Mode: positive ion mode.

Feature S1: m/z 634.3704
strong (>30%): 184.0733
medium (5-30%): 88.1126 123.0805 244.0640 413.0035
Ranked ion formulas (unconfirmed): C31H57NO10P+ (74% of fragment height); C33H57KNO8+ (74% of fragment height). Small ions: 123.0805 C8H11O+. The spectrum may be mixed. Retention 2.3 min. Energy setting: 30.

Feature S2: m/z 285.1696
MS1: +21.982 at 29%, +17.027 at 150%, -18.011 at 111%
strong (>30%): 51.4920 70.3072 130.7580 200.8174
Tentative composition C15H25O5+. A better scan would help confirm this. Much of the strong signal is not assigned to this ion. Retention 2.4 min. Energy setting: 30.

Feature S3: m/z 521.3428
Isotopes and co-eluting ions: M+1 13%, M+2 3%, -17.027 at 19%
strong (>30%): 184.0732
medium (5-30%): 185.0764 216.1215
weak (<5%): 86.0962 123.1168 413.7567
Tentatively the lipid LPC 18:2 (C26H50NO7P, [M+H]+). The selected precursor is its M+1 isotope peak. (p = 0.53). Retention 2.3 min. Energy setting: 30.

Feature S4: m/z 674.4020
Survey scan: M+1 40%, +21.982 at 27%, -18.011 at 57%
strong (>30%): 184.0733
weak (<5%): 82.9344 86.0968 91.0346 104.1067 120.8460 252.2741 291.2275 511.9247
C34H61NO10P+; most likely C34H60NO10P as [M+H]+. No structure assigned. Class: Glycerophospholipids. (p = 0.70). Retention 2.4 min. Energy setting: 30.
Peak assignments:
- 184.0733 = C5H15NO4P+

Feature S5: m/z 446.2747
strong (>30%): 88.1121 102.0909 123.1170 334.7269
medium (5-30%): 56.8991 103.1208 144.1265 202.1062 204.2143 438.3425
Small ions: 123.1170 C9H15+, 102.0909 C5H12NO+, 88.1121 C5H14N+. The spectrum may be mixed. Retention 2.3 min. Energy setting: 30.

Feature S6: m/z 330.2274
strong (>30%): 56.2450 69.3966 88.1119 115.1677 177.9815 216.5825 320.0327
Tentative composition C17H32NO5+. A better scan would help confirm this. Much of the strong signal is not assigned to this ion. The spectrum may be mixed. Retention 2.3 min. Energy setting: 30.

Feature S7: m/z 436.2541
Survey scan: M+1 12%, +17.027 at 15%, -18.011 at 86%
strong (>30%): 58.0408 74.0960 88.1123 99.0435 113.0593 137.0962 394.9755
Tentative composition C20H38NO9+. Another ion of the same compound would help confirm this. (p = 0.66). Retention 2.4 min. Energy setting: 30.
Peak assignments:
- 137.0962 = C9H13O+
- 113.0593 = C6H9O2+
- 99.0435 = C5H7O2+
- 88.1123 = C5H14N+
- 74.0960 = C4H12N+

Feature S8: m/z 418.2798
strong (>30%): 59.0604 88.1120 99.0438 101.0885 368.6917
Ion formula C21H40NO7+; adduct and structure open. A better scan would help confirm this. (p = 0.90) The spectrum may be mixed. Retention 2.3 min. Energy setting: 30.
Peak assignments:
- 99.0438 = C5H7O2+
- 88.1120 = C5H14N+

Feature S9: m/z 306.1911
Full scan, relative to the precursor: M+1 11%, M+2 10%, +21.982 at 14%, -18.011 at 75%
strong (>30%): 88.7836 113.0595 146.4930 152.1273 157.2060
Tentative composition C14H28NO6+. Much of the strong signal is not assigned to this ion. Retention 2.4 min. Energy setting: 30.

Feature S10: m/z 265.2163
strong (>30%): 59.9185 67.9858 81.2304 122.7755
Tentative composition C17H29O2+. Another ion of the same compound would help confirm this. Much of the strong signal is not assigned to this ion. The spectrum may be mixed. Retention 2.4 min. Energy setting: 30.

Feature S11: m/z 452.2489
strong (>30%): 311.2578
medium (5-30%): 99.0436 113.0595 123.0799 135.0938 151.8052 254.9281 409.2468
Ranked ion formulas (unconfirmed): C20H38NO10+ (60% of fragment height). Top candidate: [M+NH4]+ of C20H34O10. Under C20H38NO10+: main product ions: 311.2578 C19H35O3+, 123.0799 C8H11O+, 113.0595 C6H9O2+, 99.0436 C5H7O2+. The spectrum may be mixed. Retention 2.3 min. Energy setting: 30.

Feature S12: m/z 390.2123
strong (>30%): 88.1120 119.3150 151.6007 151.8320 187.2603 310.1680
Tentative composition C18H32NO8+. A better scan would help confirm this. Much of the strong signal is not assigned to this ion. The spectrum may be mixed. Retention 2.4 min. Energy setting: 30.

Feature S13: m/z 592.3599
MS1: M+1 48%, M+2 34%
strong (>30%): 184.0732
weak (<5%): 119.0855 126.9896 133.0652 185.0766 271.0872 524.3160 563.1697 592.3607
Tentatively the lipid PS 23:0 (C29H56NO10P, [M+H-H2O]+). A better scan would help confirm this. (p = 0.66). Retention 2.3 min. Energy setting: 30.
Peak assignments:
- 592.3607 = C29H55NO9P+ (precursor)
- 184.0732 = C5H15NO4P+
- 133.0652 = C9H9O+
- 119.0855 = C9H11+

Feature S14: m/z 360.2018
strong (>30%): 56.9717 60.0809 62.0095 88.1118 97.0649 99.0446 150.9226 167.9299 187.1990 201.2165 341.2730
Tentative composition C17H30NO7+. A better scan would help confirm this. Much of the strong signal is not assigned to this ion. The spectrum may be mixed. Retention 2.4 min. Energy setting: 30.

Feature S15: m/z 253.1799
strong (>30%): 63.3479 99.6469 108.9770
Ion formula C15H25O3+; adduct and structure open. A better scan would help confirm this. Much of the strong signal is not assigned to this ion. The spectrum may be mixed. Retention 2.4 min. Energy setting: 30.

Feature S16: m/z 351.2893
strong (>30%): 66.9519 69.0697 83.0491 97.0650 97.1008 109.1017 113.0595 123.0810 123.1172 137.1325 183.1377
Tentative composition C22H39O3+. (p = 0.53) The spectrum may be mixed. Retention 2.3 min. Energy setting: 30.
Peak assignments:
- 183.1377 = C11H19O2+
- 137.1325 = C10H17+
- 123.1172 = C9H15+
- 123.0810 = C8H11O+
- 113.0595 = C6H9O2+
- 109.1017 = C8H13+
- 97.1008 = C7H13+
- 97.0650 = C6H9O+
- 83.0491 = C5H7O+
- 69.0697 = C5H9+

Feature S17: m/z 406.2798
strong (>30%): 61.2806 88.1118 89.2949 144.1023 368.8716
Tentative composition C20H40NO7+. A better scan would help confirm this. Much of the strong signal is not assigned to this ion. The spectrum may be mixed. Retention 2.3 min. Energy setting: 30.

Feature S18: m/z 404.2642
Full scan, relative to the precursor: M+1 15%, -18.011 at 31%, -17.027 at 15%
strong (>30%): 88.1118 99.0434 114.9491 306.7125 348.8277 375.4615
Tentative composition C20H38NO7+. A better scan would help confirm this. Much of the strong signal is not assigned to this ion. Retention 2.3 min. Energy setting: 30.

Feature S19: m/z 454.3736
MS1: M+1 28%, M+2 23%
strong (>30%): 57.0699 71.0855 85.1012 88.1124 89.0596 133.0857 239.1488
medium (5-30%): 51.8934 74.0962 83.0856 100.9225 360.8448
Tentative composition C23H52NO7+. (p = 0.80). Retention 2.3 min. Energy setting: 30.
Peak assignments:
- 239.1488 = C10H23O6+
- 133.0857 = C6H13O3+
- 89.0596 = C4H9O2+
- 85.1012 = C6H13+
- 83.0856 = C6H11+
- 71.0855 = C5H11+
- 57.0699 = C4H9+

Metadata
Acquired on: Thermo Orbitrap ID-X Tribrid
Sample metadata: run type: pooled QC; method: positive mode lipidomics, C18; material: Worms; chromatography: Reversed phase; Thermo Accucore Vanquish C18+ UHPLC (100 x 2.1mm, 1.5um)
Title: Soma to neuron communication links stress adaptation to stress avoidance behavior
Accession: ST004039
